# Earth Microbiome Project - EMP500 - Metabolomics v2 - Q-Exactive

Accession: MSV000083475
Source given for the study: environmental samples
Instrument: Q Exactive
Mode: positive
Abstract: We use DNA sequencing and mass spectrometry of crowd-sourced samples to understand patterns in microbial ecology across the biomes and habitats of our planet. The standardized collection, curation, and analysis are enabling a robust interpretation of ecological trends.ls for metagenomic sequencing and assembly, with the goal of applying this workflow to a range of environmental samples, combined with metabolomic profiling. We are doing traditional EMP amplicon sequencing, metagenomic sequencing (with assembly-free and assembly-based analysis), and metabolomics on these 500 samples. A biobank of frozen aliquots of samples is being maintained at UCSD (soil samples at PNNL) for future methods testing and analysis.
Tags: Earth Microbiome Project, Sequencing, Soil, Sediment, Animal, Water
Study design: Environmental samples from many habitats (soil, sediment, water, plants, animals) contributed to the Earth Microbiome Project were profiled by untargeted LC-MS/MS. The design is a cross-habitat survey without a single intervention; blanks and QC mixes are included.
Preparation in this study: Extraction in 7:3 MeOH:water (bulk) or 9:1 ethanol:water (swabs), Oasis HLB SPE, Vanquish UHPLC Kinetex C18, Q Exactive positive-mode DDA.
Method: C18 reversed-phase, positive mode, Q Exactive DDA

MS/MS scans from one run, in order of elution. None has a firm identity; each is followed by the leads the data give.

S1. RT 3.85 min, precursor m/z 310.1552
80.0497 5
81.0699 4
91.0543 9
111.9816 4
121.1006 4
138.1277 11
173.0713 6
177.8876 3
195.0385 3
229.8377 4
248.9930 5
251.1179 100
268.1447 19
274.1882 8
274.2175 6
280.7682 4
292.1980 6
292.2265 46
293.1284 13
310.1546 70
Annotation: C18H20N3O2+; most likely C18H19N3O2 as [M+H]+. No structure assigned.
Structure candidates for C18H19N3O2 [M+H]+, most likely first: COc1ccc2[nH]c(-c3cccnc3)c(CCNC(C)=O)c2c1, p=0.04; COc1ccc2[nH]c(-c3ccccc3)c(CCNC(C)=O)c2n1, p=0.03; COc1cnc2[nH]c(-c3ccccc3)c(CCNC(C)=O)c2c1, p=0.03; something else, p=0.90
Fragment ions: 310.1546 = C18H20N3O2+ (precursor); 293.1284 = C18H17N2O2+ (loss of NH3); 268.1447 = C16H18N3O+ (loss of C2H2O); 251.1179 = C16H15N2O+ (loss of C2H5NO); 173.0713 = C10H9N2O+ (loss of C8H11NO); 121.1006 = C9H13+ (loss of C9H7N3O2); 91.0543 = C7H7+; 80.0497 = C5H6N+

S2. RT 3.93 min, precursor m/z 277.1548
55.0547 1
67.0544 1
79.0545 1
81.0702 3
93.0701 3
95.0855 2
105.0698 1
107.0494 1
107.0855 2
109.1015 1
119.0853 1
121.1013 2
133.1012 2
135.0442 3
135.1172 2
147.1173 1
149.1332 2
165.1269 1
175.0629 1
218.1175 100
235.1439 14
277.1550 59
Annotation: C15H21N2O3+; most likely C15H20N2O3 as [M+H]+. No structure assigned.
Fragment ions: 277.1550 = C15H21N2O3+ (precursor); 235.1439 = C13H19N2O2+ (loss of C2H2O); 218.1175 = C13H16NO2+ (loss of C2H5NO)

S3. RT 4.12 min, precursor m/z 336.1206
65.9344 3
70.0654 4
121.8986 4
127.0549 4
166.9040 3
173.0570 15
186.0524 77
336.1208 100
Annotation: Best ion formula, uncertain: C18H19NNaO4+.
Fragment ions: 336.1208 = C18H19NNaO4+ (precursor); 186.0524 = C9H9NNaO2+ (loss of C9H10O2); 173.0570 = C9H10NaO2+ (loss of C9H9NO2); 127.0549 = C10H7+; 70.0654 = C4H8N+

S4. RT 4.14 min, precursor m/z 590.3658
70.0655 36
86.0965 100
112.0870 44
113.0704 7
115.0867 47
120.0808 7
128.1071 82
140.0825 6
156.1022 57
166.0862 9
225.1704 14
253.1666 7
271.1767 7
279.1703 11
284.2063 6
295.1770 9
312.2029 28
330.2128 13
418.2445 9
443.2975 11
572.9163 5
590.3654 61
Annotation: Fragments with one fitting formula: 166.0862 C9H12NO2+, 156.1022 C8H14NO2+, 128.1071 C7H14NO+, 120.0808 C8H10N+, 115.0867 C5H11N2O+, 112.0870 C5H10N3+, 86.0965 C5H12N+, 70.0655 C4H8N+. Possible markers: 86.0965 (leucine or isoleucine immonium), 70.0655 (proline immonium). No confident formula. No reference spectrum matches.

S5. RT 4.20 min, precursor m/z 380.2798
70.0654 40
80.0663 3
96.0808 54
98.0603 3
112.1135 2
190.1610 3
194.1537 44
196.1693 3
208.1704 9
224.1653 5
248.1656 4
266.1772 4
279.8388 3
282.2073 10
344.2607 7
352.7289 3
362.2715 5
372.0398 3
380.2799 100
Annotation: Best ion formula, uncertain: C22H38NO4+.
Fragment ions: 380.2799 = C22H38NO4+ (precursor); 282.2073 = C16H28NO3+ (loss of C6H10O); 224.1653 = C13H22NO2+ (loss of C9H16O2); 208.1704 = C13H22NO+ (loss of C9H16O3); 196.1693 = C12H22NO+ (loss of C10H16O3); 194.1537 = C12H20NO+ (loss of C10H18O3); 98.0603 = C5H8NO+; 96.0808 = C6H10N+; 70.0654 = C4H8N+

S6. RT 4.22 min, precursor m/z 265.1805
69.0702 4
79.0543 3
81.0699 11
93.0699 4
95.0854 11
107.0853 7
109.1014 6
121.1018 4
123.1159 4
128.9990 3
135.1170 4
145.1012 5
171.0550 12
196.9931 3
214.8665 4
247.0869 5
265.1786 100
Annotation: Best ion formula, uncertain: C16H25O3+. A better scan would help confirm this.
Fragment ions: 265.1786 = C16H25O3+ (precursor); 145.1012 = C11H13+ (loss of C5H12O3); 135.1170 = C10H15+ (loss of C6H10O3); 123.1159 = C9H15+ (loss of C7H10O3); 121.1018 = C9H13+ (loss of C7H12O3); 109.1014 = C8H13+ (loss of C8H12O3); 107.0853 = C8H11+ (loss of C8H14O3); 95.0854 = C7H11+ (loss of C9H14O3); 93.0699 = C7H9+ (loss of C9H16O3); 81.0699 = C6H9+ (loss of C10H16O3); 79.0543 = C6H7+ (loss of C10H18O3); 69.0702 = C5H9+ (loss of C11H16O3)

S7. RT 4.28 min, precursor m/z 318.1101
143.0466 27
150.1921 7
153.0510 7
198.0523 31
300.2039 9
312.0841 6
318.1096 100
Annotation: Best ion formula, uncertain: C18H17NNaO3+.
Structure candidates for C18H17NO3 [M+Na]+, most likely first: 1-ethyl-3-hydroxy-3-phenacylindol-2-one, CCN1C(=O)C(O)(CC(=O)c2ccccc2)c2ccccc21, p=0.38; something else, p=0.62
Fragment ions: 318.1096 = C18H17NNaO3+ (precursor); 198.0523 = C10H9NNaO2+ (loss of C8H8O); 143.0466 = C8H8NaO+ (loss of C10H9NO2)

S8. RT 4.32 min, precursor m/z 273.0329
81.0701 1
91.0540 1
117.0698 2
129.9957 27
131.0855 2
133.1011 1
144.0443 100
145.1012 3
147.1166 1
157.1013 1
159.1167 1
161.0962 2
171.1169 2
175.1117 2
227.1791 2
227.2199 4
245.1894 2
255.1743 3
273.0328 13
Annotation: Likely Indolokine A5, O=C(O)c1csc(C(=O)c2c[nH]c3ccccc23)n1 (C13H8N2O3S, [M+H]+). Class: Indoles and derivatives.
Structure candidates for C13H8N2O3S [M+H]+, most likely first: Indolokine A5, O=C(O)c1csc(C(=O)c2c[nH]c3ccccc23)n1, p=0.71; 1H-indole-3-carbonyl 1,3-thiazole-4-carboxylate, O=C(OC(=O)c1c[nH]c2ccccc12)c1cscn1, p=0.03; something else, p=0.26
Fragment ions: 273.0328 = C13H9N2O3S+ (precursor); 144.0443 = C9H6NO+ from *C(=O)c1c[nH]c2ccccc12; 129.9957 = C4H4NO2S+ from *c1nc(C(=O)O)cs1
